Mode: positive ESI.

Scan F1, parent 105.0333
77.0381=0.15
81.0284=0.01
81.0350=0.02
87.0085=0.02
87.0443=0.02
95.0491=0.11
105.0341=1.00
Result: Composition C7H5O+; not identified further. This scan alone may not settle the call. RT 1.5 min.

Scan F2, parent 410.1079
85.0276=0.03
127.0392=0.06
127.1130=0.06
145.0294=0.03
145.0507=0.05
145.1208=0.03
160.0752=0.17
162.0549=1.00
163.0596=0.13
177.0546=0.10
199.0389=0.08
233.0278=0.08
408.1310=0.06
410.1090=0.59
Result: C18H20NO10+; most likely C18H19NO10 as [M+H]+. No structure assigned. RT 1.5 min.
Peak formulas, by exact mass: 127.0392: C6H7O3+ | 160.0752: C10H10NO+ | 162.0549: C9H8NO2+ | 177.0546: C10H9O3+ | 199.0389: C12H7O3+ | 410.1090: C18H20NO10+ (precursor)

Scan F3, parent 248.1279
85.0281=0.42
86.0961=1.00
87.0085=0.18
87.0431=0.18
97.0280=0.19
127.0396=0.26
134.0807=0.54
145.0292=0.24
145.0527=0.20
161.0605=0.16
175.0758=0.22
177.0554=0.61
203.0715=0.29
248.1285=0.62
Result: Best ion formula, uncertain: C14H18NO3+. RT 1.5 min.
Peak formulas, by exact mass: 85.0281: C4H5O2+ | 86.0961: C5H12N+ | 87.0085: C3H3O3+ | 87.0431: C4H7O2+ | 97.0280: C5H5O2+ | 127.0396: C6H7O3+ | 134.0807: C5H12NO3+ | 145.0292: C9H5O2+ | 145.0527: C9H7NO+• | 161.0605: C10H9O2+ loss of C4H9NO | 175.0758: C11H11O2+ loss of C3H7NO | 177.0554: C10H9O3+ loss of C4H9N | 248.1285: C14H18NO3+ (precursor)
Ranked candidates for C14H17NO3 [M+H]+: 0.12 3-(dimethylamino)propyl 1-benzofuran-2-carboxylate, CN(C)CCCOC(=O)c1cc2ccccc2o1 | 0.04 4-[3-(dimethylamino)propoxy]chromen-2-one, CN(C)CCCOc1cc(=O)oc2ccccc12 | 0.84 not listed

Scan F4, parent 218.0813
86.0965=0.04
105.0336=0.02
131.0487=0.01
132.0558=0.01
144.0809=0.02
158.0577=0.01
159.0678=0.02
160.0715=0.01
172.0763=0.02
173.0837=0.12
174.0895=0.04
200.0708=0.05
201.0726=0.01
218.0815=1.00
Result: Tentatively 2-(1-methyl-4-oxoquinolin-2-yl)acetic acid, Cn1c(CC(=O)O)cc(=O)c2ccccc21 (C12H11NO3, [M+H]+). Likely class: Quinolines and derivatives. RT 1.5 min.
Peak formulas, by exact mass: 105.0336: C7H5O+ | 131.0487: C9H7O+ loss of C3H5NO2 | 144.0809: C10H10N+ loss of C2H2O3 | 159.0678: C10H9NO+• | 172.0763: C11H10NO+ loss of CH2O2 | 173.0837: C11H11NO+• | 200.0708: C12H10NO2+ loss of H2O | 218.0815: C12H12NO3+ (precursor)
Ranked candidates for C12H11NO3 [M+H]+: 0.55 2-(1-methyl-4-oxoquinolin-2-yl)acetic acid, Cn1c(CC(=O)O)cc(=O)c2ccccc21 | 0.06 2-(1-methyl-2-oxoquinolin-4-yl)acetic acid, Cn1c(=O)cc(CC(=O)O)c2ccccc21 | 0.39 not listed

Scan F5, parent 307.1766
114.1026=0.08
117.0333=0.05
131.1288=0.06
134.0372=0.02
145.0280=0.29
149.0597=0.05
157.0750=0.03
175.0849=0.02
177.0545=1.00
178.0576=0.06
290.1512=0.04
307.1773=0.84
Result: [M+H]+ of C15H22N4O3, probably Feruloyl agmatine, COc1cc(C=CC(=O)NCCCCNC(=N)N)ccc1O. Likely class: Cinnamic acids and derivatives. RT 1.5 min.
Peak formulas, by exact mass: 114.1026: C5H12N3+ | 117.0333: C8H5O+ | 131.1288: C5H15N4+ | 145.0280: C9H5O2+ | 149.0597: C9H9O2+ | 177.0545: C10H9O3+ feruloyl acylium | 290.1512: C15H20N3O3+ loss of NH3 | 307.1773: C15H23N4O3+ (precursor)
Ranked candidates for C15H22N4O3 [M+H]+: 0.76 Feruloyl agmatine, COc1cc(C=CC(=O)NCCCCNC(=N)N)ccc1O | 0.24 not listed

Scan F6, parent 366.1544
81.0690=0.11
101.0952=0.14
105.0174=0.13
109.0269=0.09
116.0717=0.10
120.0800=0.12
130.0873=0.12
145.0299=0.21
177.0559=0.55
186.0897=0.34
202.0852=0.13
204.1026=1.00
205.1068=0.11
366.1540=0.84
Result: C18H24NO7+; most likely C18H23NO7 as [M+H]+. No structure assigned. This scan alone may not settle the call. RT 1.5 min.
Peak formulas, by exact mass: 81.0690: C6H9+ | 101.0952: C6H13O+ | 105.0174: C3H5O4+ | 120.0800: C8H10N+ | 202.0852: C12H12NO2+ | 204.1026: C12H14NO2+ | 366.1540: C18H24NO7+ (precursor)
Ranked candidates for C18H23NO7 [M+H]+: 0.13 O=C(CCCc1c[nH]c2ccccc12)OC1OC(CO)C(O)C(O)C1O | 0.03 OCC1OC(OCCNc2cc(O)cc3ccccc23)C(O)C(O)C1O (in silico) | 0.84 not listed

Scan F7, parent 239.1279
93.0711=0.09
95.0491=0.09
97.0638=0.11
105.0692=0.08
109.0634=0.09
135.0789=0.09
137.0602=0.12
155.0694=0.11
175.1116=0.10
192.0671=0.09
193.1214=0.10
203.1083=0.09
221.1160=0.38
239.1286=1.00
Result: Composition C13H19O4+; not identified further. RT 1.6 min.

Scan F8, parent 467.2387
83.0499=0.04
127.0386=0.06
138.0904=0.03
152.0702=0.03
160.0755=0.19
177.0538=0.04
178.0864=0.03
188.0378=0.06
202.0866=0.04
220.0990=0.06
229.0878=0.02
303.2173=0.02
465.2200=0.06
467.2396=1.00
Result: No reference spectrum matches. Formula: undetermined. Fragments with one fitting formula: 83.0499 C5H7O+. RT 1.6 min.

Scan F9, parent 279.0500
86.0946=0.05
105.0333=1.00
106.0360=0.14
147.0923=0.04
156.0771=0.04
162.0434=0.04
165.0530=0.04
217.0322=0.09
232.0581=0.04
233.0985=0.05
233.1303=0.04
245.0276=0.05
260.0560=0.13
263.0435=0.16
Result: Best ion formula, uncertain: C13H11O7+. This scan alone may not settle the call. RT 1.6 min.
Peak formulas, by exact mass: 105.0333: C7H5O+

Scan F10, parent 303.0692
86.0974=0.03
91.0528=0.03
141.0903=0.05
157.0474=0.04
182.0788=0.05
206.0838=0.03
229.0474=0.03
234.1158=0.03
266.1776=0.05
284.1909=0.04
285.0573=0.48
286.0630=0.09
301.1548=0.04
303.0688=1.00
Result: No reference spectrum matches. Tentative formulas, best first: C10H16NaO9+ (score 0.31, explains 32%). Neutral losses: H2O to 285.0573. RT 1.6 min.

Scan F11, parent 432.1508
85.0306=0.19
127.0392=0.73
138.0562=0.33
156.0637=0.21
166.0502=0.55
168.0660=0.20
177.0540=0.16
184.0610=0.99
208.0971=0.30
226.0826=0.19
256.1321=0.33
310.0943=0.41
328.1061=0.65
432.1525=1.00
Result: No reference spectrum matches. Formula: undetermined. Fragments with one fitting formula: 168.0660 C8H10NO3+, 127.0392 C6H7O3+. RT 1.6 min.

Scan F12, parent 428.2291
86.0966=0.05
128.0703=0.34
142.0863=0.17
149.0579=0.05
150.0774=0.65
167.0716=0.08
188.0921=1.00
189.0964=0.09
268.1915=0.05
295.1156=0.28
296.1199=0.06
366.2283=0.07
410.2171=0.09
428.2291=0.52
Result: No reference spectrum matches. Formula: undetermined. Fragments with one fitting formula: 150.0774 C6H8N5+, 142.0863 C7H12NO2+. RT 1.7 min.

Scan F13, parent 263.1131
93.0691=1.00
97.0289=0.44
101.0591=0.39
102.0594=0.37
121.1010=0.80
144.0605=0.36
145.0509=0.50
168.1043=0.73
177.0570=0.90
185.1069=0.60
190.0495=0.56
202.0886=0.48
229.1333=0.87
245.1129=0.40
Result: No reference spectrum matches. Formula: undetermined. Neutral losses: C6H10O5 to 101.0591. Fragments with one fitting formula: 145.0509 C7H5N4+, 97.0289 C5H5O2+, 93.0691 C7H9+. RT 1.7 min.

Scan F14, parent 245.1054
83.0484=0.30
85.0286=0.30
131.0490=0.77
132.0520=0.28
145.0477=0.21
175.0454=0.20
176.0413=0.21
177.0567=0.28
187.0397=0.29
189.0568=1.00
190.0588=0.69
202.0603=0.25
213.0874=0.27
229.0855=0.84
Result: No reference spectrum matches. Formula: undetermined. Fragments with one fitting formula: 85.0286 C4H5O2+. RT 1.7 min.

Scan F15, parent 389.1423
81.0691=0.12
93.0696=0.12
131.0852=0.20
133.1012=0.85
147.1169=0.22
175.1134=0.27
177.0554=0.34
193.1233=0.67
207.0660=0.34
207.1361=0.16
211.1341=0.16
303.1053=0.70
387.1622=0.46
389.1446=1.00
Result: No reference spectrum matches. Formula: undetermined. Fragments with one fitting formula: 147.1169 C11H15+, 133.1012 C10H13+, 131.0852 C10H11+, 93.0696 C7H9+, 81.0691 C6H9+. RT 1.7 min.

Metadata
Source: Citrus sinensis
Acquired on: maXis 4G
Preparation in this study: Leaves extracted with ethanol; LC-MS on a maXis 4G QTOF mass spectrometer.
Method: maXis 4G LC-MS
Extract: ethanol
Material: leaf
Dataset: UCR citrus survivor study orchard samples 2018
